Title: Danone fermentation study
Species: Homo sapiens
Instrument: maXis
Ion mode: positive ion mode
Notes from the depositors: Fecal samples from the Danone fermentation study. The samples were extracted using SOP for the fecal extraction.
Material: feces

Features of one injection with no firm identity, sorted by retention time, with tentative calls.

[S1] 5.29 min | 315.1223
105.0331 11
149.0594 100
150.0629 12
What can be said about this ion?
[M+H]+ of C18H18O5; best candidate, uncertain: Diethylene glycol dibenzoate, O=C(OCCOCCOC(=O)c1ccccc1)c1ccccc1.
Peak formulas, by exact mass: 105.0331 C7H5O+ | 149.0594 C9H9O2+
Possible structures for C18H18O5 [M+H]+ (probability): Diethylene glycol dibenzoate, O=C(OCCOCCOC(=O)c1ccccc1)c1ccccc1: 0.62 | something else: 0.38

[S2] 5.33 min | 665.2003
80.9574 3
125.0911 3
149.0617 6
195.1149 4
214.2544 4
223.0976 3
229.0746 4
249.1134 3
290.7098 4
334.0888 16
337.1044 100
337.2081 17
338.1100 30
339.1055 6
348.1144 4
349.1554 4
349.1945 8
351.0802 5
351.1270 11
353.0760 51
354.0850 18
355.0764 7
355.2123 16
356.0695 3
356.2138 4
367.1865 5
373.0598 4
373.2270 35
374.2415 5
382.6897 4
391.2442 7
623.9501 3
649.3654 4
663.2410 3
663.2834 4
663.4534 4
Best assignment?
Ranked ion formulas (unconfirmed): C26H37N2O18+ (91% of fragment height). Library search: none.

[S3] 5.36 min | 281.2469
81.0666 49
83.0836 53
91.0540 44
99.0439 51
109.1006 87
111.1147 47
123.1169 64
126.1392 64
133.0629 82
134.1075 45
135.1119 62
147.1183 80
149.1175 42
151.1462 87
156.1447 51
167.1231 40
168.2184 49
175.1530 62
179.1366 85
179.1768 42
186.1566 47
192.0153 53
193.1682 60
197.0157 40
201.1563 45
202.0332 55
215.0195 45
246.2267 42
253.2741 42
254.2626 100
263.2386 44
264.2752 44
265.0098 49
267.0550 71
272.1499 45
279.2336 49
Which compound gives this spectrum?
Ion formula probably C18H33O2+. Some main peaks are unassigned, so the spectrum may be mixed.

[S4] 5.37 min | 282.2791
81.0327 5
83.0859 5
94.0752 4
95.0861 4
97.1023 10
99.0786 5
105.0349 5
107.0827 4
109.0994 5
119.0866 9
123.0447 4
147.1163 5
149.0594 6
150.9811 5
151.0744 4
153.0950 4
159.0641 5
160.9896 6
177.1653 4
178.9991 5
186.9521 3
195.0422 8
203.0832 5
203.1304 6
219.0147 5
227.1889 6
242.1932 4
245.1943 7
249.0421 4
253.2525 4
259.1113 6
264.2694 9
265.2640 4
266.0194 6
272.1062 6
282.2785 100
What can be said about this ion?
Ion formula probably C18H36NO+.

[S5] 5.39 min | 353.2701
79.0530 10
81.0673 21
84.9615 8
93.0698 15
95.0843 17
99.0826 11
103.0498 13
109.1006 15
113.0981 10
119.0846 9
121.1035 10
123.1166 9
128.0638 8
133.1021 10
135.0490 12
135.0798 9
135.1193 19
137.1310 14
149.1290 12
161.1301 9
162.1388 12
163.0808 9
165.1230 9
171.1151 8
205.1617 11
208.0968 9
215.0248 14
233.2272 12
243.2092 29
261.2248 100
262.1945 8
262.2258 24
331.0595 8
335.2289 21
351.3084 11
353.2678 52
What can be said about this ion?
Ion formula probably C21H37O4+. Some main peaks are unassigned, so the spectrum may be mixed.

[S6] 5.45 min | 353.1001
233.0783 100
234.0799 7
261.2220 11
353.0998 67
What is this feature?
C18H18NaO6+; most likely C18H18O6 as [M+Na]+. No structure assigned.
Peak formulas, by exact mass: 233.0783 C11H14NaO4+ | 353.0998 precursor
Possible structures for C18H18O6 [M+Na]+ (probability): O=C(OCCOCCOC(=O)c1ccccc1O)c1ccccc1 (in silico): 0.19 | something else: 0.81

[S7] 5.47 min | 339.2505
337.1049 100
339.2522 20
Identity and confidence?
Ion formula probably C18H36NaO4+. Some main peaks are unassigned, so the spectrum may be mixed.

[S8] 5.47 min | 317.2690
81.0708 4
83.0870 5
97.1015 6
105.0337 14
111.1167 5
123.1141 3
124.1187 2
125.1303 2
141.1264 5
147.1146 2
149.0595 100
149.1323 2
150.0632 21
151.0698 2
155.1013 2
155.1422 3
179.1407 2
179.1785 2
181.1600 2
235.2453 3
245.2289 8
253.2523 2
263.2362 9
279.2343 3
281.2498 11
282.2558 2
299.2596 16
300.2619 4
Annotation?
C18H37O4+; most likely C18H36O4 as [M+H]+. No structure assigned.

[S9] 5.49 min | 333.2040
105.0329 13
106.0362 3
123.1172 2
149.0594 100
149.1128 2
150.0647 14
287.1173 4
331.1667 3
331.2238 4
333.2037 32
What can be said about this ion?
C20H29O4+; most likely C20H28O4 as [M+H]+. No structure assigned. This scan alone may not settle the call.
Peak formulas, by exact mass: 105.0329 C7H5O+ | 149.0594 C9H9O2+ | 333.2037 precursor

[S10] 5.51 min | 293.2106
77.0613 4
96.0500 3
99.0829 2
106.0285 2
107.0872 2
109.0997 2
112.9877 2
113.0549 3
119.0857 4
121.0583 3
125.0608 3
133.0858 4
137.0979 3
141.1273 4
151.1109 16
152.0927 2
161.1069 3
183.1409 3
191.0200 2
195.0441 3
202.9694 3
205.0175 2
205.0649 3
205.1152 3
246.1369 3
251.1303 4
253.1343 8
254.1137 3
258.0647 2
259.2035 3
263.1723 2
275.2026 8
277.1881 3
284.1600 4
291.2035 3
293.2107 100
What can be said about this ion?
Ion formula C18H29O3+; adduct and structure open.

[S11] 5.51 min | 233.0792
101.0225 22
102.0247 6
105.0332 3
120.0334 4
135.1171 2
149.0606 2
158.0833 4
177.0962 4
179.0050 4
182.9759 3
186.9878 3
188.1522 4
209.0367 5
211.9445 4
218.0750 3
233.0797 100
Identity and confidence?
Ion formula probably C11H14NaO4+. This scan alone may not settle the call.

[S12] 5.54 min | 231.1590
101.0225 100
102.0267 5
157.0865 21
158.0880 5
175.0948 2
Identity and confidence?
[M+H]+ of C12H22O4; best candidate, uncertain: Dibutyl succinate, CCCCOC(=O)CCC(=O)OCCCC. This scan alone may not settle the call.
Peak formulas, by exact mass: 101.0225 C4H5O3+ | 157.0865 C8H13O3+ (loss of C4H10O)
Possible structures for C12H22O4 [M+H]+ (probability): Dibutyl succinate, CCCCOC(=O)CCC(=O)OCCCC: 0.69 | Diisobutyl succinate, CC(C)COC(=O)CCC(=O)OCC(C)C: 0.04 | something else: 0.27

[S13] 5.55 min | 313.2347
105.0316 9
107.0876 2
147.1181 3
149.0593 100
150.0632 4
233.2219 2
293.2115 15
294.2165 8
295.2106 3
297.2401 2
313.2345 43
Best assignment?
Ion formula C16H34NaO4+; adduct and structure open. Another ion of the same compound would help confirm this.

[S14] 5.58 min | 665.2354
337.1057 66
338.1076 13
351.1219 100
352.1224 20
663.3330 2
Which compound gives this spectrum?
Ranked ion formulas (unconfirmed): C37H38NaO10+ (77% of fragment height). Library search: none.

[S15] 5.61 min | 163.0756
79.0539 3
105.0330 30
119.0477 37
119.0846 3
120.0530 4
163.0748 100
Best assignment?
C10H11O2+; most likely C10H10O2 as [M+H]+. No structure assigned.

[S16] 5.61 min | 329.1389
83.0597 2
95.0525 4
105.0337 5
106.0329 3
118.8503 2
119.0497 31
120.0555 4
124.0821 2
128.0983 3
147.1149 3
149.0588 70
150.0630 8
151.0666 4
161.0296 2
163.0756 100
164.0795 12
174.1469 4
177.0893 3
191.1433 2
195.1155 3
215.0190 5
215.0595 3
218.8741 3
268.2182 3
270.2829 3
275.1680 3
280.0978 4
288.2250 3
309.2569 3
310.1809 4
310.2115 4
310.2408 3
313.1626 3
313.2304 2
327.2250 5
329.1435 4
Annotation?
C19H21O5+; most likely C19H20O5 as [M+H]+. No structure assigned. This scan alone may not settle the call.
Peak formulas, by exact mass: 105.0337 C7H5O+ | 119.0497 C8H7O+ | 149.0588 C9H9O2+ | 163.0756 C10H11O2+
